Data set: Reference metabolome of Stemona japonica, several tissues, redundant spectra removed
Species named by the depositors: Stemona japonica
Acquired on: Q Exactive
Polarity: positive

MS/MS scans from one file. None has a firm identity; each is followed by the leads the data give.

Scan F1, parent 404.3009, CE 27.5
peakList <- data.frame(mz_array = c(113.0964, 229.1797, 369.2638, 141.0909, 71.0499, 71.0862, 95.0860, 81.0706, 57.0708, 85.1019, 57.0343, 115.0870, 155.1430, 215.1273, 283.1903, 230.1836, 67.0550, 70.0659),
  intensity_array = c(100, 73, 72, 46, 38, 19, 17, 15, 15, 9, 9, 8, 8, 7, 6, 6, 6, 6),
  assignment = c("C7H13O+", "C13H25O3+", "C21H37O5+ (H2O + NH3 lost)", "C8H13O2+", "C4H7O+", "C5H11+", "C7H11+", "C6H9+", "C4H9+", "C6H13+", "C3H5O+", NA, "C10H19O+", "C11H19O4+", NA, NA, "C5H7+", NA))
Tentative composition C21H42NO6+.

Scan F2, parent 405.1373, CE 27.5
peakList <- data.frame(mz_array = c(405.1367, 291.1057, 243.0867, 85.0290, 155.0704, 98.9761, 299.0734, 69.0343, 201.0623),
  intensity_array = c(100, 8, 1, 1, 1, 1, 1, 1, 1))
Small ions: 155.0704 C8H11O3+, 85.0290 C4H5O2+. Formula: undetermined. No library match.

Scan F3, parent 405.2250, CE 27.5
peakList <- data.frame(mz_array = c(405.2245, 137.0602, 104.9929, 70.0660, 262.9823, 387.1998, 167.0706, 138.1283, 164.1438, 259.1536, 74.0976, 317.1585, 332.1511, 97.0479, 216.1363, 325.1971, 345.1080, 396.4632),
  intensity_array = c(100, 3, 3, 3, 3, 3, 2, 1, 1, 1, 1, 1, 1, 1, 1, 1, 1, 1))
Small ions: 167.0706 C9H11O3+, 164.1438 C11H18N+, 138.1283 C9H16N+, 137.0602 C8H9O2+. Formula: undetermined. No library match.

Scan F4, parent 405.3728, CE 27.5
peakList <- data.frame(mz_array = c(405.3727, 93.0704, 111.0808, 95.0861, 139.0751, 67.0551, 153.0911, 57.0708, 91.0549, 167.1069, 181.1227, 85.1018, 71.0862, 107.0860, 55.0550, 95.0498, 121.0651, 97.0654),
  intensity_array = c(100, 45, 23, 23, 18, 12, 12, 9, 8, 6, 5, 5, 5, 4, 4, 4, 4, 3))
Candidate ion formulas, none certain: C27H49O2+ 0.84. Assuming C27H49O2+: peaks explained: 181.1227 C11H17O2+, 167.1069 C10H15O2+, 153.0911 C9H13O2+, 139.0751 C8H11O2+, 121.0651 C8H9O+, 111.0808 C7H11O+, 107.0860 C8H11+, 97.0654 C6H9O+, 95.0861 C7H11+, 95.0498 C6H7O+, 93.0704 C7H9+, 91.0549 C7H7+, 85.1018 C6H13+, 71.0862 C5H11+, 67.0551 C5H7+, 57.0708 C4H9+, 55.0550 C4H7+. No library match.

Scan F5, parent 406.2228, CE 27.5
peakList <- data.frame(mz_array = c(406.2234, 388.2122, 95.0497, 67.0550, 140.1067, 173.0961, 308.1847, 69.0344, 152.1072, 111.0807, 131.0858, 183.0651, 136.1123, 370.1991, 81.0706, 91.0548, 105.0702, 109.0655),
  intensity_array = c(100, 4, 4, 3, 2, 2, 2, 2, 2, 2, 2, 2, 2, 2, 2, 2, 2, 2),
  assignment = c("precursor", "C22H30NO5+ (H2O lost)", "C6H7O+", "C5H7+", "C8H14NO+", "C12H13O+", "C17H26NO4+ (C5H6O2 lost)", "C4H5O+", "C9H14NO+", "C7H11O+", "C10H11+", "C9H11O4+", "C9H14N+", NA, "C6H9+", "C7H7+", "C8H9+", "C7H9O+"))
C22H32NO6+; most likely C22H31NO6 as [M+H]+. No structure assigned.
Structure candidates for C22H31NO6 [M+H]+, most likely first: Tuberostemonone, CCC1C2CCCCN(C2=O)C(C2CC(C)C(=O)O2)CC(=O)C2C(C)C(=O)OC12, p=14%; none of these, p=86%

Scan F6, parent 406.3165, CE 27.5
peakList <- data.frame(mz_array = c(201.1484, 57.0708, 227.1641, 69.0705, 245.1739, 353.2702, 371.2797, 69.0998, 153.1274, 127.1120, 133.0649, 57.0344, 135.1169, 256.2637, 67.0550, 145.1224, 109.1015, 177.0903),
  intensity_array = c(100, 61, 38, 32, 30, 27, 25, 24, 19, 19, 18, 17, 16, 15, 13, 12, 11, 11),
  assignment = c("C11H21O3+", "C4H9+", NA, "C5H9+", "C13H25O4+", NA, "C21H39O5+ (H2O + NH3 lost)", NA, "C10H17O+", "C8H15O+", "C9H9O+", "C3H5O+", "C10H15+", "C16H34NO+", "C5H7+", "C8H17O2+", "C8H13+", "C11H13O2+"))
Tentative composition C21H44NO6+.
Structure candidates for C21H40O6 [M+NH4]+, most likely first: 2,3-dihydroxypropyl 10-octanoyloxydecanoate, CCCCCCCC(=O)OCCCCCCCCCC(=O)OCC(O)CO, p=15%; 2,3-dihydroxypropanoyl 12-hydroxyoctadecanoate, CCCCCCC(O)CCCCCCCCCCC(=O)OC(=O)C(O)CO, p=4%; none of these, p=81%

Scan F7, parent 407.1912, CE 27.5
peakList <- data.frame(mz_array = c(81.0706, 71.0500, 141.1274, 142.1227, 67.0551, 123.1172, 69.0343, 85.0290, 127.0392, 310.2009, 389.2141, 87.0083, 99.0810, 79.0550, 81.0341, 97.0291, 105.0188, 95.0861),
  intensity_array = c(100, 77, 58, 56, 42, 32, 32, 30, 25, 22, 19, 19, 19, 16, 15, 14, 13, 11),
  assignment = c("C6H9+", "C4H7O+", "C9H17O+", NA, "C5H7+", "C9H15+", "C4H5O+", "C4H5O2+", "C6H7O3+", NA, NA, "C3H3O3+", "C6H11O+", "C6H7+", "C5H5O+", "C5H5O2+", "C3H5O4+", "C7H11+"))
C18H31O10+; most likely C18H30O10 as [M+H]+. No structure assigned.

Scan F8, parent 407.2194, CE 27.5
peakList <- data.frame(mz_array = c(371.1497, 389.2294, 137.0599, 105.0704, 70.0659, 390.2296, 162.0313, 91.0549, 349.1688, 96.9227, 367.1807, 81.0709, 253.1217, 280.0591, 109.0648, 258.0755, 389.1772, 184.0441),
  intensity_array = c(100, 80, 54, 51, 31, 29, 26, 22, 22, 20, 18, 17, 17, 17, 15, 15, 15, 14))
Small ions: 137.0599 C8H9O2+, 109.0648 C7H9O+, 105.0704 C8H9+, 91.0549 C7H7+. Possible markers: 91.0549 (benzyl or tropylium). Formula: undetermined. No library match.

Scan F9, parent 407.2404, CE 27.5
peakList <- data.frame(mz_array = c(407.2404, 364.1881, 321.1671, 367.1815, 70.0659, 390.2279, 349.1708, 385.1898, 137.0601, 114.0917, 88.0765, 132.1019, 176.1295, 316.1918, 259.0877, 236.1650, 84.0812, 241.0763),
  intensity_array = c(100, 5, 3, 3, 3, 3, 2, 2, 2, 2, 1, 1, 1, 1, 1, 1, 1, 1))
Small ions: 137.0601 C8H9O2+, 132.1019 C6H14NO2+, 114.0917 C6H12NO+, 84.0812 C5H10N+. Formula: undetermined. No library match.

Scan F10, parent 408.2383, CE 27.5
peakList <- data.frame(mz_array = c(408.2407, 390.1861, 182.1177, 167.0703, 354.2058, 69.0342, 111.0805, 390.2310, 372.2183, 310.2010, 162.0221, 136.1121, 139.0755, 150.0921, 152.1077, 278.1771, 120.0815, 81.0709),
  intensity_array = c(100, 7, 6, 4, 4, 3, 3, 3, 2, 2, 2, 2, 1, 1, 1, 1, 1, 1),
  assignment = c("precursor", NA, "C10H16NO2+", "C9H11O3+", "C22H28NO3+ (3 H2O lost)", "C4H5O+", "C7H11O+", NA, "C22H30NO4+ (2 H2O lost)", "C17H28NO4+ (C5H6O2 lost)", NA, "C9H14N+", "C8H11O2+", "C9H12NO+", "C9H14NO+", NA, "C8H10N+", "C6H9+"))
Tentative composition C22H34NO6+.

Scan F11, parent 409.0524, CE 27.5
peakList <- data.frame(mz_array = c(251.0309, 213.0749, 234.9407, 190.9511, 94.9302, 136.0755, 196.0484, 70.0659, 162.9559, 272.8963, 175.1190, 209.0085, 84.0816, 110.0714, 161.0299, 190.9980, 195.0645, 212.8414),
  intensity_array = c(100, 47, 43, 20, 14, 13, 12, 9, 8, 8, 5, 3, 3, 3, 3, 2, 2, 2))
Small ions: 136.0755 C8H10NO+. Candidate ion formulas, none certain: C8H19N4O11P2+ 0.31. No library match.

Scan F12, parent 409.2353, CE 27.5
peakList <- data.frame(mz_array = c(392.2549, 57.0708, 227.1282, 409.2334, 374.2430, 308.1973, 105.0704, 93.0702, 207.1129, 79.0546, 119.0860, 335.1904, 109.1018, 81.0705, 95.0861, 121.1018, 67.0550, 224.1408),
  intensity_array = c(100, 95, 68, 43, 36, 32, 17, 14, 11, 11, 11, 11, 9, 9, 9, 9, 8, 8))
Small ions: 121.1018 C9H13+, 119.0860 C9H11+, 109.1018 C8H13+, 105.0704 C8H9+, 95.0861 C7H11+, 93.0702 C7H9+, 79.0546 C6H7+. Formula: undetermined. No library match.

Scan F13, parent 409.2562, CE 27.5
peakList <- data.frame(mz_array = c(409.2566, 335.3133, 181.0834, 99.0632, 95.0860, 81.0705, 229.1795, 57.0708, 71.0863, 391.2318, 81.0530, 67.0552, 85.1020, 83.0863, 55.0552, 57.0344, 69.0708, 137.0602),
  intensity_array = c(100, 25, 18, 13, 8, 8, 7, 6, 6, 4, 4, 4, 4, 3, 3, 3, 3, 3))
Small ions: 137.0602 C8H9O2+, 95.0860 C7H11+, 81.0705 C6H9+. Formula: undetermined. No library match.

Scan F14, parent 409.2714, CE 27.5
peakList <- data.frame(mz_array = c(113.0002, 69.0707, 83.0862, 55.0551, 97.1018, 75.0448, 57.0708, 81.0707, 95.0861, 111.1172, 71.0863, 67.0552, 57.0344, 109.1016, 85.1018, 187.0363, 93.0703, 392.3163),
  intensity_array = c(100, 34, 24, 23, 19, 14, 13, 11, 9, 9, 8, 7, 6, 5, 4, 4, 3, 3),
  assignment = c("CH6O4P+", "C5H9+", "C6H11+", "C4H7+", "C7H13+", "C3H7O2+", "C4H9+", "C6H9+", "C7H11+", "C8H15+", "C5H11+", "C5H7+", "C3H5O+", "C8H13+", NA, NA, NA, NA))
C20H42O6P+; most likely C20H41O6P as [M+H]+. No structure assigned.
Structure candidates for C20H41O6P [M+H]+, most likely first: CCCCCCCCCCCCCCCC1OCC(COP(=O)(O)OC)O1 (in silico), p=19%; none of these, p=81%

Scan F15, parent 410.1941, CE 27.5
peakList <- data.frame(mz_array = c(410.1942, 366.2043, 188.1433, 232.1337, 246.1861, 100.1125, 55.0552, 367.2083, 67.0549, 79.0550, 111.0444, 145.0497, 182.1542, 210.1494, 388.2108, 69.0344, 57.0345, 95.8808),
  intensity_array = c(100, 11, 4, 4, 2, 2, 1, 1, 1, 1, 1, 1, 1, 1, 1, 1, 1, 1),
  assignment = c("precursor", "C21H29NNaO3+ (CO2 lost)", "C13H18N+", "C14H18NO2+", "C16H24NO+", "C6H14N+", "C4H7+", NA, "C5H7+", "C6H7+", "C6H7O2+", "C6H9O4+", "C11H20NO+", "C12H20NO2+", NA, "C4H5O+", "C3H5O+", NA))
Tentative composition C22H29NNaO5+.

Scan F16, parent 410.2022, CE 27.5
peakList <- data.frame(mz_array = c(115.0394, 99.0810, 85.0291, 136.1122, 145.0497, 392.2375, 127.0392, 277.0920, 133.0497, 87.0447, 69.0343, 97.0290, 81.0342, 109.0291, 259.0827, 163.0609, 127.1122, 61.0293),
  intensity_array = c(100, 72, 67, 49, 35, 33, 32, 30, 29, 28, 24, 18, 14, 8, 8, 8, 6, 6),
  assignment = c("C5H7O3+", "C6H11O+", "C4H5O2+", NA, "C6H9O4+", NA, "C6H7O3+", "C11H17O8+", "C5H9O4+", "C4H7O2+", "C4H5O+", "C5H5O2+", "C5H5O+", "C6H5O2+", NA, "C6H11O5+", "C8H15O+", "C2H5O2+"))
Tentative composition C17H32NO10+.

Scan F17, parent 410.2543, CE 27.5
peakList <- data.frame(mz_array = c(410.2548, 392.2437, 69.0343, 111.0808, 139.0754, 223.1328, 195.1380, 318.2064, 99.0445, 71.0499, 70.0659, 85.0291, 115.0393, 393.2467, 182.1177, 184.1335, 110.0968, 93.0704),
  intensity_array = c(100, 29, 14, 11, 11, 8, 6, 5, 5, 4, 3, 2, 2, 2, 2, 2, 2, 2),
  assignment = c("precursor", "C22H34NO5+ (H2O lost)", "C4H5O+", "C7H11O+", "C8H11O2+", "C13H19O3+", "C12H19O2+", "C19H28NO3+ (C3H8O3 lost)", "C5H7O2+", "C4H7O+", "C4H8N+", "C4H5O2+", "C5H7O3+", NA, "C10H16NO2+", "C10H18NO2+", "C7H12N+", "C7H9+"))
C22H36NO6+; most likely C22H35NO6 as [M+H]+. No structure assigned.

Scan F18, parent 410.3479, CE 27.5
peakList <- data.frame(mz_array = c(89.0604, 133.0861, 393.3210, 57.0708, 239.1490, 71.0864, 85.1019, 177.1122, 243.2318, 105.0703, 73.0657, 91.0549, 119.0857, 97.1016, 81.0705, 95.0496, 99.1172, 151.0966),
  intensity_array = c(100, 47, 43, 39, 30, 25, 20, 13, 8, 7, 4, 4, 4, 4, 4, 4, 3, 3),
  assignment = c(NA, NA, "C21H45O6+ (NH3 lost)", "C4H9+", "C10H23O6+", "C5H11+", "C6H13+", NA, NA, "C8H9+", "C4H9O+", "C7H7+", "C9H11+", NA, NA, NA, NA, NA))
Tentatively 2-[2-[2-[2-(2-undecoxyethoxy)ethoxy]ethoxy]ethoxy]ethanol, CCCCCCCCCCCOCCOCCOCCOCCOCCO or a related isomer (C21H44O6, [M+NH4]+). Likely class: Organooxygen compounds.
Structure candidates for C21H44O6 [M+NH4]+, most likely first: 2-[2-[2-[2-(2-undecoxyethoxy)ethoxy]ethoxy]ethoxy]ethanol, CCCCCCCCCCCOCCOCCOCCOCCOCCO, p=56%; CC(C)CCCCCCCCOCCOCCOCCOCCOCCO, p=6%; CCCCCCCC(C)CCOCCOCCOCCOCCOCCO, p=5%; CCC(C)CCCCCCCOCCOCCOCCOCCOCCO, p=5%; none of these, p=28%

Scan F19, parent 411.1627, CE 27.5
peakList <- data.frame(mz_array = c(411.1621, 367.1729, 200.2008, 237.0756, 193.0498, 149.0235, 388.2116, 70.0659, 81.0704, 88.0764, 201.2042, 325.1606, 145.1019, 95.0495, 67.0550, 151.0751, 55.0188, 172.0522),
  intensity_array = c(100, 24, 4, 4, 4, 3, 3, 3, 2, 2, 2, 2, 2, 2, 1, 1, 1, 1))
Losses from the precursor: CO2 to 367.1729. Small ions: 145.1019 C11H13+, 95.0495 C6H7O+, 81.0704 C6H9+. Formula: undetermined. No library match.

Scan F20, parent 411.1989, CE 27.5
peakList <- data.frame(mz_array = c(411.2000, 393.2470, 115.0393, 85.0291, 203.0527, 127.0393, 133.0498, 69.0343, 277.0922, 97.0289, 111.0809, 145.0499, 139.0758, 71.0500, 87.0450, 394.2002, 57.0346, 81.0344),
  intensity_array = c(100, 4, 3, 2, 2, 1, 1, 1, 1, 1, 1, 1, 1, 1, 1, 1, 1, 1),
  assignment = c("precursor", NA, "C5H7O3+", "C4H5O2+", "C6H12NaO6+", "C6H7O3+", "C5H9O4+", "C4H5O+", "C11H17O8+", "C5H5O2+", "C7H11O+", "C6H9O4+", "C8H11O2+", "C4H7O+", "C4H7O2+", NA, NA, "C5H5O+"))
Tentative composition C19H32NaO8+.

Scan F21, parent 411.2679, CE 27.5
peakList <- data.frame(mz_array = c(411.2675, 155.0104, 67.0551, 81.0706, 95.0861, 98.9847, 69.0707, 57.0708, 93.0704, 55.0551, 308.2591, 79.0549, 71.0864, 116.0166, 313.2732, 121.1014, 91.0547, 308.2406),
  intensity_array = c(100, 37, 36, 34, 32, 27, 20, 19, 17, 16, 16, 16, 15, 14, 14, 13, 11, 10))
Small ions: 121.1014 C9H13+, 95.0861 C7H11+, 93.0704 C7H9+, 91.0547 C7H7+, 79.0549 C6H7+. Possible markers: 91.0547 (benzyl or tropylium). Formula: undetermined. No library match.

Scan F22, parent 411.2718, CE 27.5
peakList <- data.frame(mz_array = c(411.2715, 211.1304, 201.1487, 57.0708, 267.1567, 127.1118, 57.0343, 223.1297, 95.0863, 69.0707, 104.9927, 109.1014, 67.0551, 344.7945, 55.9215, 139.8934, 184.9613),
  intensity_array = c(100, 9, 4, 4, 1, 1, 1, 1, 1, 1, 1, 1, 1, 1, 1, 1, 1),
  assignment = c("precursor", "C10H20NaO3+", "C11H21O3+", "C4H9+", "C13H24NaO4+", "C8H15O+", "C3H5O+", "C11H20NaO3+", "C7H11+", "C5H9+", NA, "C8H13+", "C5H7+", NA, NA, NA, NA))
C21H40NaO6+; most likely C21H40O6 as [M+Na]+. No structure assigned.
Structure candidates for C21H40O6 [M+Na]+, most likely first: 2,3-dihydroxypropyl 10-octanoyloxydecanoate, CCCCCCCC(=O)OCCCCCCCCCC(=O)OCC(O)CO, p=6%; none of these, p=94%

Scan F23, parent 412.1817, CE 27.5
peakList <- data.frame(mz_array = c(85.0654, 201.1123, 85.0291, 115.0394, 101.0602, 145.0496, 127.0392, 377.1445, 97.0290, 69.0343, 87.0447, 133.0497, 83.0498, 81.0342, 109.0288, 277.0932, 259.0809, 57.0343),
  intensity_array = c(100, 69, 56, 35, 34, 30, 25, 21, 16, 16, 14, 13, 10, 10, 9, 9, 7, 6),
  assignment = c("C5H9O+", "C10H17O4+", "C4H5O2+", "C5H7O3+", "C5H9O2+", "C6H9O4+", "C6H7O3+", "C16H25O10+ (H2O + NH3 lost)", "C5H5O2+", "C4H5O+", "C4H7O2+", "C5H9O4+", "C5H7O+", "C5H5O+", "C6H5O2+", NA, NA, "C3H5O+"))
Tentative composition C16H30NO11+.

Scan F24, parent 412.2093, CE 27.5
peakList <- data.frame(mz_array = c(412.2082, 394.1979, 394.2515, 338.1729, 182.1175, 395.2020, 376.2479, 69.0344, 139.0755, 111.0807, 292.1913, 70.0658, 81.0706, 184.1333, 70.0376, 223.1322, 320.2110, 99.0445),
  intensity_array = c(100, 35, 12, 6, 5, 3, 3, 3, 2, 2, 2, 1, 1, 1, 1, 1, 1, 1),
  assignment = c("precursor", "C22H29NNaO4+ (H2O lost)", NA, "C19H25NNaO3+ (C3H6O2 lost)", "C10H16NO2+", NA, NA, "C4H5O+", "C8H11O2+", "C7H11O+", "C17H26NO3+", "C4H8N+ pyrrolinium (proline/pyrrolidine immonium)", NA, NA, NA, NA, NA, NA))
Likely CC1=CC(C2OC3CCCN4C(C5CC(C)C(=O)O5)CCC4C3C2C)OC1=O (C22H31NO5, [M+Na]+).
Structure candidates for C22H31NO5 [M+Na]+, most likely first: CC1=CC(C2OC3CCCN4C(C5CC(C)C(=O)O5)CCC4C3C2C)OC1=O, p=83%; none of these, p=17%

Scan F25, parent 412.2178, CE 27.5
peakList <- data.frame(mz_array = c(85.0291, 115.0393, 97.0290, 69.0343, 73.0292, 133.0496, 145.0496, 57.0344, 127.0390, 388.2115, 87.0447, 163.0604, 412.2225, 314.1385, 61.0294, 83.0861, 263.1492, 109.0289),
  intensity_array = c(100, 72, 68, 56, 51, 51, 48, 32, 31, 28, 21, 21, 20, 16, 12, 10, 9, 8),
  assignment = c("C4H5O2+", "C5H7O3+", "C5H5O2+", "C4H5O+", "C3H5O2+", "C5H9O4+", "C6H9O4+", "C3H5O+", "C6H7O3+", NA, "C4H7O2+", "C6H11O5+", "precursor", NA, "C2H5O2+", "C6H11+", "C12H23O6+", "C6H5O2+"))
Tentatively CC(C)=CCCOC1OC(COC2OCC(O)(CO)C2O)C(O)C(O)C1O or a related isomer (C17H30O10, [M+NH4]+).
